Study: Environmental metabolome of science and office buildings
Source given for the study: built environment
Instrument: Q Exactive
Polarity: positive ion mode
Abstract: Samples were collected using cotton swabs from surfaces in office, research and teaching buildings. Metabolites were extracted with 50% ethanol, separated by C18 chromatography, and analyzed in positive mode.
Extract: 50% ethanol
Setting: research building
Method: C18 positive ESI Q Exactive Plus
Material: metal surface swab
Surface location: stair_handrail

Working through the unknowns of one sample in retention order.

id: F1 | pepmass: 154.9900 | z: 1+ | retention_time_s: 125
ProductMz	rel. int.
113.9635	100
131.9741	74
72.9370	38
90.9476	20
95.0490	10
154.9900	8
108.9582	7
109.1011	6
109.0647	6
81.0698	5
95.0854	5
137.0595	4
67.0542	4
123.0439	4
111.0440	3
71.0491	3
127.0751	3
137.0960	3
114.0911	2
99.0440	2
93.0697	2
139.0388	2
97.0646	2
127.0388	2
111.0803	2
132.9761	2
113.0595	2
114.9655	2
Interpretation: Likely inorganic or metal-containing ion.

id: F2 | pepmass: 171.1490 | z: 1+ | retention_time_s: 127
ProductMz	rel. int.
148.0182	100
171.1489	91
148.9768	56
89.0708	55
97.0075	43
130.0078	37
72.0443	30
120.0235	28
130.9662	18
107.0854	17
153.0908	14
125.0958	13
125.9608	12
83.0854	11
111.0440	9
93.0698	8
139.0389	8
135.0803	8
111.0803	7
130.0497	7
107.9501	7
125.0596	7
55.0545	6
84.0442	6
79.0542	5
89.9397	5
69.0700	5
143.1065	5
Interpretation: Tentative composition C9H19N2O+. A better scan would help confirm this. Much of the strong signal is not assigned to this ion.

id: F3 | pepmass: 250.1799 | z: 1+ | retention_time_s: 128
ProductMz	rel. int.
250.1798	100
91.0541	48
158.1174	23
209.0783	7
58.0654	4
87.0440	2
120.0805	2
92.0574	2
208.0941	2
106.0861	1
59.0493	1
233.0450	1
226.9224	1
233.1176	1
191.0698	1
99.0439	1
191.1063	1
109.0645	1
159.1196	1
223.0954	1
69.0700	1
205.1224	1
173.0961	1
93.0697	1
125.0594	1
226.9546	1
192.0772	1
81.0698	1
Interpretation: C15H24NO2+; most likely C15H24NO2 as [M]+. No structure assigned. Likely class: Benzene and substituted derivatives.
Annotated peaks: 250.1798 precursor; 158.1174 C8H16NO2+ loss of C7H8; 91.0541 C7H7+; 87.0440 C4H7O2+; 58.0654 C3H8N+
Candidates for C15H24NO2 [M]+, with the chance of each: C[N+](C)(CCCCCC(=O)O)Cc1ccccc1 (in silico) (23%); none of these (77%)

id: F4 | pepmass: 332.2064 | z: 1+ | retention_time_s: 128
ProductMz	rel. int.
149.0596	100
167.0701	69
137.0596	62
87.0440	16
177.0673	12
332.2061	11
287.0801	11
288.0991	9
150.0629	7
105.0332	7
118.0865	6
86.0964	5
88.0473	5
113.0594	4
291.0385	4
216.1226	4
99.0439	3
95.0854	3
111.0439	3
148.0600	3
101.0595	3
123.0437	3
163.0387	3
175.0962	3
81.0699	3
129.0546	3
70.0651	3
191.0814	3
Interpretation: C16H30NO6+; most likely C16H26O6 as [M+NH4]+. No structure assigned. A better scan would help confirm this.
Annotated peaks: 332.2061 precursor; 167.0701 C9H11O3+; 149.0596 C9H9O2+; 137.0596 C8H9O2+; 113.0594 C6H9O2+; 105.0332 C7H5O+; 87.0440 C4H7O2+

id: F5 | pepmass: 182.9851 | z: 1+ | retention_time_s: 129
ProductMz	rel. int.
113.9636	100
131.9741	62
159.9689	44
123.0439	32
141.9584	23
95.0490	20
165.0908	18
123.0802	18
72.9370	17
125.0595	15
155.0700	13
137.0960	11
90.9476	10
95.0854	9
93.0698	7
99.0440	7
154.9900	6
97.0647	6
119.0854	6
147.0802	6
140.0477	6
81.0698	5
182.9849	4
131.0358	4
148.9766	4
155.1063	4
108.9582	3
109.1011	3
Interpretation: Probably not a sample metabolite as such: iron adduct ion, FeC5H7N2O2+.

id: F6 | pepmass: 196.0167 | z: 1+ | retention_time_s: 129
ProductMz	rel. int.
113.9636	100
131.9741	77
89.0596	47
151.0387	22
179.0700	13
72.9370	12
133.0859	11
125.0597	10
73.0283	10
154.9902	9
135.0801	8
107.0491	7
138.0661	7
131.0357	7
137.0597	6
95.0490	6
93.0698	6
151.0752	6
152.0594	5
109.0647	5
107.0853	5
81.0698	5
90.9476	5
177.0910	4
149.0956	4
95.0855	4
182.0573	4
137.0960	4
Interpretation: Probably not a sample metabolite as such: iron adduct ion, FeC6H10N3O+.

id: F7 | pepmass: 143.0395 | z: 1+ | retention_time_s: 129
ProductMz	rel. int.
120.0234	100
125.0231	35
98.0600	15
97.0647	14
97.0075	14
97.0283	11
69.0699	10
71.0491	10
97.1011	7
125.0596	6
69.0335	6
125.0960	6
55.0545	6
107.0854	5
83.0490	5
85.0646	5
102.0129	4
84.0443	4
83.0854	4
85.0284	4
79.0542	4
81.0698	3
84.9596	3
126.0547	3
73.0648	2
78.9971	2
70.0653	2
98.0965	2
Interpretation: Low-mass fragments fit 98.0600 C5H8NO+, 97.0647 C6H9O+, 83.0490 C5H7O+, 71.0491 C4H7O+, 69.0699 C5H9+, 69.0335 C4H5O+. Formula: undetermined. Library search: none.

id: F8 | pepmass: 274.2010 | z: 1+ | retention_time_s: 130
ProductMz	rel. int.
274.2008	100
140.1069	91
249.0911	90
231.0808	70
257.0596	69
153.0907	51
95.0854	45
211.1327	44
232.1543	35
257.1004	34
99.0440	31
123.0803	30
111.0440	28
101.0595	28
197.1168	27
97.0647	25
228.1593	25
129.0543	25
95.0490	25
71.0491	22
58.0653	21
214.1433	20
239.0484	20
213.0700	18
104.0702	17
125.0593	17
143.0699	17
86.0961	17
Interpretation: Tentative composition C14H28NO4+.
Annotated peaks: 274.2008 precursor; 232.1543 C11H22NO4+ loss of C3H6; 228.1593 C12H22NO3+ loss of C2H6O; 214.1433 C11H20NO3+ loss of C3H8O; 211.1327 C12H19O3+ loss of C2H9NO; 197.1168 C11H17O3+ loss of C3H11NO; 143.0699 C7H11O3+; 129.0543 C6H9O3+; 125.0593 C7H9O2+; 123.0803 C8H11O+; 111.0440 C6H7O2+; 101.0595 C5H9O2+; 99.0440 C5H7O2+; 97.0647 C6H9O+; 95.0854 C7H11+; 95.0490 C6H7O+; 71.0491 C4H7O+

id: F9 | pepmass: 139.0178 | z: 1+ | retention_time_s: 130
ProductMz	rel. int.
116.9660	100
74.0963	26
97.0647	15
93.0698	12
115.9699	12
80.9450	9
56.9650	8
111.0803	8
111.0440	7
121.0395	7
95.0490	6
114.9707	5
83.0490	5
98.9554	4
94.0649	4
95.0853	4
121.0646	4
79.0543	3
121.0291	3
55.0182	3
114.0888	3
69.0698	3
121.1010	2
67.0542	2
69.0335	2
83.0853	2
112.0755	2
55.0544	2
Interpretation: Formula: undetermined. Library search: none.

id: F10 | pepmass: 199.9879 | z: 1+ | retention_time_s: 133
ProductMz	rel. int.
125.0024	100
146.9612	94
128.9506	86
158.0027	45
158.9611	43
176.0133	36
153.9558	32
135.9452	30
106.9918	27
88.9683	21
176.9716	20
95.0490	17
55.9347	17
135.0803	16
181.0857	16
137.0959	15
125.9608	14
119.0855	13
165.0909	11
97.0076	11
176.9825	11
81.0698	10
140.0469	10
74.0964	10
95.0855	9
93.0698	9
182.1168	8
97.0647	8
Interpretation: Probably not a sample metabolite as such: iron adduct ion, FeC5H8N2O3+.

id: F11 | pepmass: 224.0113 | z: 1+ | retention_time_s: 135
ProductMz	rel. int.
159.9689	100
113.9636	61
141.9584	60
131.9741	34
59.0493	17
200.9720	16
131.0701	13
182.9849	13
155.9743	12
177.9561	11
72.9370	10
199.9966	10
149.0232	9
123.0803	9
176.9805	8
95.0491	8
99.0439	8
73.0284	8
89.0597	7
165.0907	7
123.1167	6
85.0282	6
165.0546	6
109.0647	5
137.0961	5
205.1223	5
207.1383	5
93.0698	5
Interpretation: Probably not a sample metabolite as such: iron adduct ion, FeC7H10N3O2+.

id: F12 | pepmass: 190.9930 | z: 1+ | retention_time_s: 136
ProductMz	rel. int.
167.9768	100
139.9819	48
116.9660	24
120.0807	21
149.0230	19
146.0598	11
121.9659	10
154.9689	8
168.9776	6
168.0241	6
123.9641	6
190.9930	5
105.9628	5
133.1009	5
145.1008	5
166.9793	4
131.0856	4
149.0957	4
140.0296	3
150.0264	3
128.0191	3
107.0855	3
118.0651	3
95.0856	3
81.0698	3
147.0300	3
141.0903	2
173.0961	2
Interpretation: Likely inorganic or metal-containing ion.

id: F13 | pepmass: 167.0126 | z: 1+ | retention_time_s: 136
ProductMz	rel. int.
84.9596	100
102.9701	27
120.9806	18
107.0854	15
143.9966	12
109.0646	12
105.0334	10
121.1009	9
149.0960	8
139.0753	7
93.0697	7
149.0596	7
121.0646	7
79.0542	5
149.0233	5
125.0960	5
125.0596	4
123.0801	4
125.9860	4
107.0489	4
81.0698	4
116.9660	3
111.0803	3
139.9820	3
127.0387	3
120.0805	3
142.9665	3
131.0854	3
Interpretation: Likely inorganic or metal-containing ion. A better scan would help confirm this.

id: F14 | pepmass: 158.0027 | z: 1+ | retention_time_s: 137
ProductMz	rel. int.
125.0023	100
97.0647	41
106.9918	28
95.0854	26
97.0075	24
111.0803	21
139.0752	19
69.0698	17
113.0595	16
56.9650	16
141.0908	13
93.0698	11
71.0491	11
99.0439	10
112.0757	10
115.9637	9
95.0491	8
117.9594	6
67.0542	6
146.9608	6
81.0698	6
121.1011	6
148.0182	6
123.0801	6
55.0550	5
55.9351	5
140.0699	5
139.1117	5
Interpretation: Formula: undetermined. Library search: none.

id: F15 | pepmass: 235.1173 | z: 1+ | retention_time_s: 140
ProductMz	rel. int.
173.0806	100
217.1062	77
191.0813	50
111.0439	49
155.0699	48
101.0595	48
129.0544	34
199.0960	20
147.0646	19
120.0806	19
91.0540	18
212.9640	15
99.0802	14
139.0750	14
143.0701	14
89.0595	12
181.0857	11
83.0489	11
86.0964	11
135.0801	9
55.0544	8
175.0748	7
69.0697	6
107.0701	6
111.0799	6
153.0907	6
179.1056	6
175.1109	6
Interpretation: Losses from the precursor: H2O to 217.1062, 2 H2O to 199.0960, 3 H2O to 181.0857, C6H10O4 to 89.0595. Low-mass fragments fit 173.0806 C8H13O4+, 143.0701 C7H11O3+, 129.0544 C6H9O3+, 120.0806 C8H10N+, 111.0799 C7H11O+, 107.0701 C4H11O3+, 101.0595 C5H9O2+, 99.0802 C6H11O+, 89.0595 C4H9O2+, 86.0964 C5H12N+, 83.0489 C5H7O+, 69.0697 C5H9+, 55.0544 C4H7+. Formula: undetermined. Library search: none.

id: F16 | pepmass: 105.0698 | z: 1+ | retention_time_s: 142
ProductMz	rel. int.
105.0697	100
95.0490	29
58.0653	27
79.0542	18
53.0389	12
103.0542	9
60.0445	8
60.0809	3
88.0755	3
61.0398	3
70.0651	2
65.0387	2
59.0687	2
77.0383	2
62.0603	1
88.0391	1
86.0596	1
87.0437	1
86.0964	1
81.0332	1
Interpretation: Ion formula C8H9+; adduct and structure open.

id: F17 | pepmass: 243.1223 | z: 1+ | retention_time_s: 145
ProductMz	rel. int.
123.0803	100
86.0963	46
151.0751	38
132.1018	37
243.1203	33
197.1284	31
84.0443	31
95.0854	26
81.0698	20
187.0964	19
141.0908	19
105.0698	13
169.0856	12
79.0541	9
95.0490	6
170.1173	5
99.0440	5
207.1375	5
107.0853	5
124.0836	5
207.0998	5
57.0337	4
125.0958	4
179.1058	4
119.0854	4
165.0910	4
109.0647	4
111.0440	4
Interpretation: Losses from the precursor: C6H10O5 to 81.0698. Low-mass fragments fit 170.1173 C9H16NO2+, 141.0908 C8H13O2+, 132.1018 C6H14NO2+, 123.0803 C8H11O+, 107.0853 C8H11+, 105.0698 C8H9+, 99.0440 C5H7O2+, 95.0854 C7H11+, 95.0490 C6H7O+, 86.0963 C5H12N+, 84.0443 C4H6NO+, 81.0698 C6H9+, 79.0541 C6H7+. Formula: undetermined. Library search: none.

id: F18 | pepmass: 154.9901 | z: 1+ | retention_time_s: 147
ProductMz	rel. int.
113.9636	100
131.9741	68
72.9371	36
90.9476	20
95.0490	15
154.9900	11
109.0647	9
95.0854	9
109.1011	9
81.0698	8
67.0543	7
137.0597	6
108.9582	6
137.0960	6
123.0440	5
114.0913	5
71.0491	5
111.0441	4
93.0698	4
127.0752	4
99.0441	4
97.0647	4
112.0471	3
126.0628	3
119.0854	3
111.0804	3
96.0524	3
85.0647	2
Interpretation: Likely inorganic or metal-containing ion.

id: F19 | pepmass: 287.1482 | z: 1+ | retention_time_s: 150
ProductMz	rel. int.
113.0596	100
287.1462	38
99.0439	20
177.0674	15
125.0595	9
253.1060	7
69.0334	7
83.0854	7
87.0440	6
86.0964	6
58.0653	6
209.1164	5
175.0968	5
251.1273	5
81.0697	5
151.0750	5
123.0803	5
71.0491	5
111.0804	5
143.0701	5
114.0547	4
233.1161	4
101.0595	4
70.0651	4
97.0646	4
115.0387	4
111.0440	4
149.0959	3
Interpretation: Tentatively C=C(C)C(=O)OCCOCCOCCOC(=O)C(=C)C (C14H22O6, [M+H]+). A better scan would help confirm this.
Annotated peaks: 287.1462 precursor; 253.1060 C13H17O5+ loss of CH6O; 251.1273 C14H19O4+ loss of 2 H2O; 209.1164 C12H17O3+ loss of C2H6O3; 175.0968 C8H15O4+; 151.0750 C9H11O2+; 143.0701 C7H11O3+; 125.0595 C7H9O2+; 123.0803 C8H11O+; 113.0596 C6H9O2+; 111.0804 C7H11O+; 99.0439 C5H7O2+; 87.0440 C4H7O2+; 83.0854 C6H11+; 81.0697 C6H9+; 71.0491 C4H7O+; 69.0334 C4H5O+
Candidates for C14H22O6 [M+H]+, with the chance of each: C=C(C)C(=O)OCCOCCOCCOC(=O)C(=C)C (62%); none of these (38%)
